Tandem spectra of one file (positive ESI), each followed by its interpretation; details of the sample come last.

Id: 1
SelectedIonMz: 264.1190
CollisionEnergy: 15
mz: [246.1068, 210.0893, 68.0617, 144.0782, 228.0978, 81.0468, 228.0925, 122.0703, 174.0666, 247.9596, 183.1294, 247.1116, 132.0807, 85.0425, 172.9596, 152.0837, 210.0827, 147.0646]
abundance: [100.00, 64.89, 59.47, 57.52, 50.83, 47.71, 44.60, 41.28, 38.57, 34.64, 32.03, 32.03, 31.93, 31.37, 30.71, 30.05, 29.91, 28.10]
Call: Ion formula probably C12H19NNaO4+. tR 223 s.

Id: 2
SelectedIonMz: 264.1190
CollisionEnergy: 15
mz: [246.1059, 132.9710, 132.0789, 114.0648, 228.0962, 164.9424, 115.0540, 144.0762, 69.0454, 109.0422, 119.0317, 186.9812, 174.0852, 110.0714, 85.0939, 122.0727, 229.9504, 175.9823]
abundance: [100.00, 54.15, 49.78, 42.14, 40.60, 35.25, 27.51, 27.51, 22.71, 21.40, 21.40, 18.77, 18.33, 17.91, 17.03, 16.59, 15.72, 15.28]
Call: Ion formula probably C9H18N3O6+. The call may need more than this one scan. tR 219 s.

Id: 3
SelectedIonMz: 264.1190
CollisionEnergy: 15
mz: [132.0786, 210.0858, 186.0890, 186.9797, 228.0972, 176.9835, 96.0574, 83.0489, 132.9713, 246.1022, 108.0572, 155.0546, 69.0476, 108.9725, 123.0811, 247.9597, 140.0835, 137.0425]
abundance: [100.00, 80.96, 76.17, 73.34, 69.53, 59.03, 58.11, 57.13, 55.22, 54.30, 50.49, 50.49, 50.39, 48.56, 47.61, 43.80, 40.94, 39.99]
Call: Precursor loses C5H8O4 to 132.0786. Small ions: 123.0811 C8H11O+. tR 259 s.

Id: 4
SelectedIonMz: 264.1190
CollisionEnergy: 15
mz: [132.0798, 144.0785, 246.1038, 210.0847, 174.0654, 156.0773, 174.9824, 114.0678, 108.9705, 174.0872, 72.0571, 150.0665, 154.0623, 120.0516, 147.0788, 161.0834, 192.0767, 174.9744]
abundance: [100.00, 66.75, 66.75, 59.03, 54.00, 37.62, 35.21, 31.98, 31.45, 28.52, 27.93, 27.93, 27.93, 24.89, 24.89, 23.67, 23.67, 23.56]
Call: Ion formula probably C12H19NNaO4+. Confidence 0.51. tR 263 s.
Peak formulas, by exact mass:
- 132.0798 C9H10N+
- 144.0785 C8H11NNa+
- 147.0788 C10H11O+
- 150.0665 C9H10O2+•
- 156.0773 C9H11NNa+
- 161.0834 C10H11NO+•
- 174.0654 C9H11NaO2+•
- 174.0872 C9H13NNaO+ (loss of C3H6O3)

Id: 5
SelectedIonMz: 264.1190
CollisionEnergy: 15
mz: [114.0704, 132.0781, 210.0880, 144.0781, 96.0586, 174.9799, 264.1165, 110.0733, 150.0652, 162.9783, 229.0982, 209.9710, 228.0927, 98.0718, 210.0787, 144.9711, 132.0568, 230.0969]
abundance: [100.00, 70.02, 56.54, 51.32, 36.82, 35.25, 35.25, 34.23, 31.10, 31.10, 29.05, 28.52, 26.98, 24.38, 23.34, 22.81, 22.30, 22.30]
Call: Precursor loses 3 H2O to 210.0880, C5H8O4 to 132.0781. tR 240 s.

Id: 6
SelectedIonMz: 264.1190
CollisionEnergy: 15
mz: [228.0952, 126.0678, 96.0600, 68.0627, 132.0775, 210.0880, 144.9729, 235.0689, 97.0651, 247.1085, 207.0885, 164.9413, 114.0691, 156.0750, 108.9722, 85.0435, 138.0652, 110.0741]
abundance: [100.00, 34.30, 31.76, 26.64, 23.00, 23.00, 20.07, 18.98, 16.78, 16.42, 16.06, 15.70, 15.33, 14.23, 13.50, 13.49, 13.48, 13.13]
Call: Ion formula probably C9H18N3O6+. The call may need more than this one scan. tR 265 s.

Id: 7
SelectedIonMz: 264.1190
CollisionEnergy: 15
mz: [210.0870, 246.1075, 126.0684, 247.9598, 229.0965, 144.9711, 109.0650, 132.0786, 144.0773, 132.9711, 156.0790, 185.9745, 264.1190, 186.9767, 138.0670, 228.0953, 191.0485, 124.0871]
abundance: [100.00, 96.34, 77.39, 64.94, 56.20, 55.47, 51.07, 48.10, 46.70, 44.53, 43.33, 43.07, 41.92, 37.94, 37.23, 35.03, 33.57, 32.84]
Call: Precursor loses C5H8O4 to 132.0786. Small ions: 109.0650 C7H9O+. tR 231 s.

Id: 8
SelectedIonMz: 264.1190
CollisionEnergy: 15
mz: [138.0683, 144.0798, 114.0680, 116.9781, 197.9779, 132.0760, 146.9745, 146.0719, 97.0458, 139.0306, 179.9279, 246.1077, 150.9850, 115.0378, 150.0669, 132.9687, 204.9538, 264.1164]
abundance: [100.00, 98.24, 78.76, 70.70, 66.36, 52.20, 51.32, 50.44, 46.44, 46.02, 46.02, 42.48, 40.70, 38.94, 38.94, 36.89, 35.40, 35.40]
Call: Small ions: 115.0378 C5H7O3+. tR 233 s.

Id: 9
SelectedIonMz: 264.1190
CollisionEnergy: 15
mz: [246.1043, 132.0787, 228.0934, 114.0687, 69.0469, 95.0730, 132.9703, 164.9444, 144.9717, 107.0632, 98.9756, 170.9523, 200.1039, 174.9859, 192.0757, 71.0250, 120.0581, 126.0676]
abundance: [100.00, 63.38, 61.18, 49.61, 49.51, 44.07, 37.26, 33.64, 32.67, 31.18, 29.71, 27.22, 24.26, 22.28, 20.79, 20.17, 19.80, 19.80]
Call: Ion formula probably C9H18N3O6+. The call may need more than this one scan. Much of the strong signal is not assigned to this ion. tR 261 s.

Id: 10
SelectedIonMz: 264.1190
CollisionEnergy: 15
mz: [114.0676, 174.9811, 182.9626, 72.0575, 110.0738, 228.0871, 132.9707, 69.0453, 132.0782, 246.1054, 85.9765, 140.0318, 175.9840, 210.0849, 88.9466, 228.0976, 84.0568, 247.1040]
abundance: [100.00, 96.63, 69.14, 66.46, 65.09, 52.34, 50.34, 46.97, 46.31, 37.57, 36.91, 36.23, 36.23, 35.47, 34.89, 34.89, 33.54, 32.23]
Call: Precursor loses C5H8O4 to 132.0782, C6H12O6 to 84.0568. Small ions: 69.0453 C3H5N2+. tR 221 s.

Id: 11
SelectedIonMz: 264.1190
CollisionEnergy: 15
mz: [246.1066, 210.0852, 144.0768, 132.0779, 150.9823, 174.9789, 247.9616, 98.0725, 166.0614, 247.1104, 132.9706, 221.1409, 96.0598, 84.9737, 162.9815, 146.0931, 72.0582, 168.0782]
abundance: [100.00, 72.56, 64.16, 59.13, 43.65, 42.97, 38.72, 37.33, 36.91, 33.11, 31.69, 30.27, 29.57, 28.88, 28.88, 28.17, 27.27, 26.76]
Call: Precursor loses C5H8O4 to 132.0779. tR 246 s.

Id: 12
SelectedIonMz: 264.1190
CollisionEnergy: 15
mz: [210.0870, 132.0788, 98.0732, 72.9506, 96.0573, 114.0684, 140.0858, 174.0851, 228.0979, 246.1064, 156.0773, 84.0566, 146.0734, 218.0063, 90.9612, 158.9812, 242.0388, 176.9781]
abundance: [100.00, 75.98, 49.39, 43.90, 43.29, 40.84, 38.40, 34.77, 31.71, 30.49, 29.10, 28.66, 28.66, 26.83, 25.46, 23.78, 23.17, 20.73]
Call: Precursor loses 2 H2O to 228.0979, C5H8O4 to 132.0788, C6H12O6 to 84.0566. tR 252 s.

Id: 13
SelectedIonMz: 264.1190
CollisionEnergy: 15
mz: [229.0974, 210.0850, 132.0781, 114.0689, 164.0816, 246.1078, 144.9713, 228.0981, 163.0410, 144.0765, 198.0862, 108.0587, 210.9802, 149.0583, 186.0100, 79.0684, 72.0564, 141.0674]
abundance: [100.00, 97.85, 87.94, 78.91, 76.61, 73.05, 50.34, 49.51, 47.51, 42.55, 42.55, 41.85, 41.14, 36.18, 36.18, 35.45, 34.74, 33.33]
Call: Precursor loses 2 H2O to 228.0981, C5H8O4 to 132.0781. tR 215 s.

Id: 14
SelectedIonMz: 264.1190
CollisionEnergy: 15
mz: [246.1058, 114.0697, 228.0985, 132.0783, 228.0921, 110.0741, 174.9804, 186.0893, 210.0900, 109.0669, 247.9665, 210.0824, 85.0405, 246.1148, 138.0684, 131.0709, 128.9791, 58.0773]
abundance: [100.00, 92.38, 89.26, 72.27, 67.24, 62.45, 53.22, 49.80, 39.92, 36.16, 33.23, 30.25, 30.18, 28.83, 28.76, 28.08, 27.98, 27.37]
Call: Ion formula probably C9H18N3O6+. The call may need more than this one scan. tR 225 s.

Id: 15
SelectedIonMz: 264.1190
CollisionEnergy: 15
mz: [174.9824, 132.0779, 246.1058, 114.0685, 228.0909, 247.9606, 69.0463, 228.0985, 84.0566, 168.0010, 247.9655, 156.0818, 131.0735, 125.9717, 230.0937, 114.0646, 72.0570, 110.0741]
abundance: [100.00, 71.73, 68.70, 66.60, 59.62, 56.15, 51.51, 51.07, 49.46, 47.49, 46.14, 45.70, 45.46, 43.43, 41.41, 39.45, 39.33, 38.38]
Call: Precursor loses 2 H2O to 228.0985, C5H8O4 to 132.0779, C6H12O6 to 84.0566. tR 273 s.

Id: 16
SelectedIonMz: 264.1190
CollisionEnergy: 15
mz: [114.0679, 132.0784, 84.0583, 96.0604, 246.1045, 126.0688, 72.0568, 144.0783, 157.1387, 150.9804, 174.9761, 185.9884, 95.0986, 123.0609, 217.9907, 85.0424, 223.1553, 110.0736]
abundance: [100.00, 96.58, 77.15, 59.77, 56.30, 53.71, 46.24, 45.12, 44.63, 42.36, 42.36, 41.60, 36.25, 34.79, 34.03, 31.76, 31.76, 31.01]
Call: Precursor loses C5H8O4 to 132.0784, C6H12O6 to 84.0583. tR 256 s.

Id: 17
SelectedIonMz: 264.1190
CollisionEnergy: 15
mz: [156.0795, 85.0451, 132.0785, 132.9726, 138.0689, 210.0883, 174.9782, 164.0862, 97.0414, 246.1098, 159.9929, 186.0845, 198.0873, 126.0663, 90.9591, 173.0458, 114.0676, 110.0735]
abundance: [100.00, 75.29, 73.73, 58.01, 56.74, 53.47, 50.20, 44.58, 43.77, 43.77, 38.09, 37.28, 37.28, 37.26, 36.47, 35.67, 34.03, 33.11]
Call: Ion formula probably C12H19NNaO4+. tR 248 s.

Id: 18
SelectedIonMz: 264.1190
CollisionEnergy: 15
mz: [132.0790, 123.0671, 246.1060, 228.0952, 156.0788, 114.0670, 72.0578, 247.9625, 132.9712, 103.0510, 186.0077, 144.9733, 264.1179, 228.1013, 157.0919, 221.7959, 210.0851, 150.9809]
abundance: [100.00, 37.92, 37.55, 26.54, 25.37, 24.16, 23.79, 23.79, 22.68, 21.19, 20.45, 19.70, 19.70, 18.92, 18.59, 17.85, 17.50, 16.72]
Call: Precursor loses C5H8O4 to 132.0790. tR 227 s.

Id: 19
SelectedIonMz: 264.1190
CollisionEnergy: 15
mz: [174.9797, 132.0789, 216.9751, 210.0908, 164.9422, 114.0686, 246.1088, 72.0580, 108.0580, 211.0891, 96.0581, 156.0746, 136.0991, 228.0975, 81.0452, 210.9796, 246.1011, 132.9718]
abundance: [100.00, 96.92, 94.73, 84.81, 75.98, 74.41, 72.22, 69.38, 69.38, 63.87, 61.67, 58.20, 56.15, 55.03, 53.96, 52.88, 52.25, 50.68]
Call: Precursor loses H2O to 246.1088, C5H8O4 to 132.0789. Small ions: 81.0452 C4H5N2+. tR 229 s.

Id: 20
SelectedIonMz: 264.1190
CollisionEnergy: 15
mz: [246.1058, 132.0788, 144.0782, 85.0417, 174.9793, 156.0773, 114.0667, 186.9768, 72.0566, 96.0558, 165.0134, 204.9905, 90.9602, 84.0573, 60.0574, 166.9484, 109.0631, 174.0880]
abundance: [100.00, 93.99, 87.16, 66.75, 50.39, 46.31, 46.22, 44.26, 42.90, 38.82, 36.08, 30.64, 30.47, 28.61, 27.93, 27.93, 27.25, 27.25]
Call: Precursor loses C5H8O4 to 132.0788, C6H12O6 to 84.0573. tR 236 s.

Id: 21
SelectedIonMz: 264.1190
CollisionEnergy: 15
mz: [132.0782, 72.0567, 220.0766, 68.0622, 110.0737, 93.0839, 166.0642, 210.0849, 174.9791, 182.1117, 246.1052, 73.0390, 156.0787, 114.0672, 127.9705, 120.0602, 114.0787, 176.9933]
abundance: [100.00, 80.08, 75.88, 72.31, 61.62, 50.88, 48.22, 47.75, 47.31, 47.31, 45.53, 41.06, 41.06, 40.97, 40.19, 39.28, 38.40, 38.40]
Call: Precursor loses C5H8O4 to 132.0782. Small ions: 73.0390 C2H5N2O+. tR 244 s.

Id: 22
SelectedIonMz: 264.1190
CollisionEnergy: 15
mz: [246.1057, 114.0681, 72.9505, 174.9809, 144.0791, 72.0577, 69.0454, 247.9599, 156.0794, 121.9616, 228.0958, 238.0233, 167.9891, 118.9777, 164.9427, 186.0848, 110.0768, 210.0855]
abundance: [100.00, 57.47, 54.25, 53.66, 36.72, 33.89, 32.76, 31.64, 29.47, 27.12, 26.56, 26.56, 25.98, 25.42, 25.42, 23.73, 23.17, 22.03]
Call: Small ions: 69.0454 C3H5N2+. tR 242 s.

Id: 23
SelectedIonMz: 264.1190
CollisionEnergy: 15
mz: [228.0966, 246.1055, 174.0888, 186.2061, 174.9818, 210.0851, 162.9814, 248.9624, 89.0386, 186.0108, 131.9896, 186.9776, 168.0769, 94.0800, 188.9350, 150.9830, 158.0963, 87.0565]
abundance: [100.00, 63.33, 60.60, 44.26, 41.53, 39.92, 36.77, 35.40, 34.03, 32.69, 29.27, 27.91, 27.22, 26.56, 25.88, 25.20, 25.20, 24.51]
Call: Not annotated. tR 267 s.

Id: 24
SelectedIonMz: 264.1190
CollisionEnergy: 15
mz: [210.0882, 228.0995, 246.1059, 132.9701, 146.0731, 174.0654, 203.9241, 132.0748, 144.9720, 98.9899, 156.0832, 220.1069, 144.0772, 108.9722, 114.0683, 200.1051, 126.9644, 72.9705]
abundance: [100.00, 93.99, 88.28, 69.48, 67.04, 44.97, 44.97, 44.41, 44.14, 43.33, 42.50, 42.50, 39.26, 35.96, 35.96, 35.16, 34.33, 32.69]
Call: Precursor loses 2 H2O to 228.0995, 3 H2O to 210.0882, CH2O2 + H2O to 200.1051. tR 269 s.

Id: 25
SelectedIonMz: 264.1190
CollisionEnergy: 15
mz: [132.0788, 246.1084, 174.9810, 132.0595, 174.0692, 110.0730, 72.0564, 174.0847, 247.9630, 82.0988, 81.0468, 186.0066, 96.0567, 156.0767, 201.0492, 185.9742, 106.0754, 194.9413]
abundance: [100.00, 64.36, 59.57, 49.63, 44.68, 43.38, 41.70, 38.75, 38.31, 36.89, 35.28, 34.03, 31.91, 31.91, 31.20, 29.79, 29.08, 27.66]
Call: Ion formula probably C14H18NO4+. The call may need more than this one scan. Much of the strong signal is not assigned to this ion. tR 271 s.

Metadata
Instrument: Waters SYNAPT G2-S
